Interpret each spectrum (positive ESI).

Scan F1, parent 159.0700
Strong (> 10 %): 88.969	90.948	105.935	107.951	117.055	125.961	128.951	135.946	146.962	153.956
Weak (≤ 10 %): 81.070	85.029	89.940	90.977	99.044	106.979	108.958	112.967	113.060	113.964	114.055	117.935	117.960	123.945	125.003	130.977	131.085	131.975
Reads as inorganic or metal-containing ion. This scan alone may not settle the call. Confidence 0.78. Retention time: 0.5 min.

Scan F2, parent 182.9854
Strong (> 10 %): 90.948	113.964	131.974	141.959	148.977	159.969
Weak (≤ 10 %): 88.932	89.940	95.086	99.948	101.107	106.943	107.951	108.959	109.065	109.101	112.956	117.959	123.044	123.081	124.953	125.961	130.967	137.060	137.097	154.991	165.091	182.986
Reads as inorganic or metal-containing ion. Confidence 0.80. Retention time: 0.5 min.

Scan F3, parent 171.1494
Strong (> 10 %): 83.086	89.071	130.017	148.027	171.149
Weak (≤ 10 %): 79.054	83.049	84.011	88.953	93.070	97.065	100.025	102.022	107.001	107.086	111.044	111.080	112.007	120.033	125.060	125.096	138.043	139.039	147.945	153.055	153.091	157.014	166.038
Likely formula C9H18N2O ([M+H]+, ion C9H19N2O+). Confidence 0.90. Retention time: 0.5 min.
Peak assignments: 171.149 = C9H19N2O+ precursor; 125.096 = C8H13O+ loss of CH6N2; 107.086 = C8H11+ loss of CH8N2O; 89.071 = C3H9N2O+ loss of C6H10; 83.086 = C6H11+ loss of C3H8N2O

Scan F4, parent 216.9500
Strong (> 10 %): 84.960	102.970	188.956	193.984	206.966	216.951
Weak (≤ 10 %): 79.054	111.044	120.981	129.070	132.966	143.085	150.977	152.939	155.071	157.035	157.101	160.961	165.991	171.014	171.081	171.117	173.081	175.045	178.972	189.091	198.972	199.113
Reads as inorganic or metal-containing ion. Confidence 0.80. Retention time: 0.6 min.

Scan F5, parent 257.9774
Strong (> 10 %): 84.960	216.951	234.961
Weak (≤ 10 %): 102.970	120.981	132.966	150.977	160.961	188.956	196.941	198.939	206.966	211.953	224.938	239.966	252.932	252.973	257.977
Reads as inorganic or metal-containing ion. Confidence 0.80. Retention time: 0.6 min.

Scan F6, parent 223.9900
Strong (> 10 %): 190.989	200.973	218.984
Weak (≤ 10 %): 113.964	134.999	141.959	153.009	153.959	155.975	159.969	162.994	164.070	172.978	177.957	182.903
Reads as inorganic or metal-containing ion. Confidence 0.80. Retention time: 0.6 min.

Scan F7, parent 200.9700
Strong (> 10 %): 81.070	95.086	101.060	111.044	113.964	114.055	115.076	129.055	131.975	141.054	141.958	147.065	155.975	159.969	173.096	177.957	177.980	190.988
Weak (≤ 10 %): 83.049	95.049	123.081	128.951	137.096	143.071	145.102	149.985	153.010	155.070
Probably not a sample metabolite as such: iron adduct ion, FeC3H8NO4Na+. This scan alone may not settle the call. Confidence 0.92. Retention time: 0.6 min.

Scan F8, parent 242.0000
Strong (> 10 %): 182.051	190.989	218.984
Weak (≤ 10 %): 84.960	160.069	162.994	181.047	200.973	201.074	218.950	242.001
Reads as inorganic or metal-containing ion. Confidence 0.80. Retention time: 0.6 min.

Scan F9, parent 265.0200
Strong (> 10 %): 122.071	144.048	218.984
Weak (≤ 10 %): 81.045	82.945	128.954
Reads as inorganic or metal-containing ion. This scan alone may not settle the call. Confidence 0.78. Retention time: 0.6 min.

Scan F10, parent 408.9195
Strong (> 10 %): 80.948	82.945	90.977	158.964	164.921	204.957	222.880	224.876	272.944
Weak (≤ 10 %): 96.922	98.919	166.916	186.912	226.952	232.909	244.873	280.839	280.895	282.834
Reads as inorganic or metal-containing ion. Confidence 0.80. Retention time: 0.6 min.

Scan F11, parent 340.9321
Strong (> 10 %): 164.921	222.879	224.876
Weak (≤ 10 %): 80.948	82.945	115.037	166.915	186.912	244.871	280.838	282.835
Reads as inorganic or metal-containing ion. Confidence 0.80. Retention time: 0.6 min.

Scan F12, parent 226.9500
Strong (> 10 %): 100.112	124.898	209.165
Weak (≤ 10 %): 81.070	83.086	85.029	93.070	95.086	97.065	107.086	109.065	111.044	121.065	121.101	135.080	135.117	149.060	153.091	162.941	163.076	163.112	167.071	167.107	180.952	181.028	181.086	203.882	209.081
Reads as inorganic or metal-containing ion. This scan alone may not settle the call. Confidence 0.78. Retention time: 0.6 min.

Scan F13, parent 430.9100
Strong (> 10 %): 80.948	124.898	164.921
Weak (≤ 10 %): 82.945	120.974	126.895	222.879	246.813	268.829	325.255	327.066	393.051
Reads as inorganic or metal-containing ion. Confidence 0.80. Retention time: 0.6 min.

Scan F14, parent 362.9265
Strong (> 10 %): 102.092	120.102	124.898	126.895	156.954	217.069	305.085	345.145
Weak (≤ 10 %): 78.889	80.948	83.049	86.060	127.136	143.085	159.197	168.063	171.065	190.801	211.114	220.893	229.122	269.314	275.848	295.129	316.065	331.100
Reads as inorganic or metal-containing ion. This scan alone may not settle the call. Confidence 0.78. Retention time: 0.6 min.

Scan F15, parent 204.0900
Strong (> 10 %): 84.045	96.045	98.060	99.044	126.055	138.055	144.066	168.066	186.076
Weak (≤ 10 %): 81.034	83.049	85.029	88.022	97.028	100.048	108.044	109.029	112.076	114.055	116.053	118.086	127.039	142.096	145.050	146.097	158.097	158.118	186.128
By mass alone: 138.055 C7H8NO2+, 98.060 C5H8NO+, 96.045 C5H6NO+, 84.045 C4H6NO+. Commonly read as 84.045 (glutamate or glutamine fragment), though other structures fit. No formula scored well. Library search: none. Retention time: 0.7 min.

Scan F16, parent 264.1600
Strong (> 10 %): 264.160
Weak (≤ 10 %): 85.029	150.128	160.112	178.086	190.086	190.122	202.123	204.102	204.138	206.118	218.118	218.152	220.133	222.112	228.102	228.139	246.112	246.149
The ion is C15H22NO3+. Confidence 0.95. Retention time: 0.7 min.
Peak assignments: 264.160 = C15H22NO3+ precursor; 246.149 = C15H20NO2+ loss of H2O; 228.139 = C15H18NO+ loss of 2 H2O; 222.112 = C12H16NO3+ loss of C3H6; 220.133 = C13H18NO2+ loss of C2H4O; 218.118 = C13H16NO2+ loss of C2H6O; 206.118 = C12H16NO2+ loss of C3H6O; 204.138 = C13H18NO+ loss of C2H4O2; 204.102 = C12H14NO2+ loss of C3H8O; 202.123 = C13H16NO+ loss of C2H6O2; 190.122 = C12H16NO+ loss of C3H6O2; 190.086 = C11H12NO2+ loss of C4H10O; 178.086 = C10H12NO2+ loss of C5H10O; 160.112 = C11H14N+; 150.128 = C10H16N+; 85.029 = C4H5O2+

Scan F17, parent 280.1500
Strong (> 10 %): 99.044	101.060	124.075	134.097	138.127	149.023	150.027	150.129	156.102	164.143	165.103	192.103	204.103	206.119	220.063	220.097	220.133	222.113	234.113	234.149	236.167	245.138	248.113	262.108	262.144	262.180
By mass alone: 165.103 C9H13N2O+, 134.097 C9H12N+, 101.060 C5H9O2+, 99.044 C5H7O2+. No formula scored well. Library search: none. Retention time: 0.7 min.

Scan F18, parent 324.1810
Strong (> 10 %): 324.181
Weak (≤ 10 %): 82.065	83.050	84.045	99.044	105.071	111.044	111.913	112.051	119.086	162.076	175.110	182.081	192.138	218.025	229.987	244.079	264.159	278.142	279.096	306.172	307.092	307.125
Ion formula probably C17H26NO5+. Confidence 0.55. Retention time: 0.7 min.
Possible structures for C17H25NO5 [M+H]+ (probability): CC(=O)OC(CC1CC(=O)NC(=O)C1)C1CC(C)CC(C)C1=O, p=0.14; not listed, p=0.86
Peak assignments: 324.181 = C17H26NO5+ precursor; 264.159 = C15H22NO3+ loss of C2H4O2; 192.138 = C12H18NO+; 182.081 = C9H12NO3+; 162.076 = C6H12NO4+; 119.086 = C9H11+; 111.044 = C6H7O2+; 105.071 = C8H9+; 99.044 = C5H7O2+; 84.045 = C4H6NO+; 83.050 = C5H7O+; 82.065 = C5H8N+

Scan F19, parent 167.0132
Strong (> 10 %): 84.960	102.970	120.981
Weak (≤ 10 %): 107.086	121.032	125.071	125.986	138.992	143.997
Reads as inorganic or metal-containing ion. Confidence 0.80. Retention time: 0.8 min.

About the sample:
Source given for the study: environmental samples
MS platform: Q Exactive
Setting: coral reef, Moorea
Material: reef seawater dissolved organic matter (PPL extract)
Extract: solid-phase extraction (PPL)
Dataset: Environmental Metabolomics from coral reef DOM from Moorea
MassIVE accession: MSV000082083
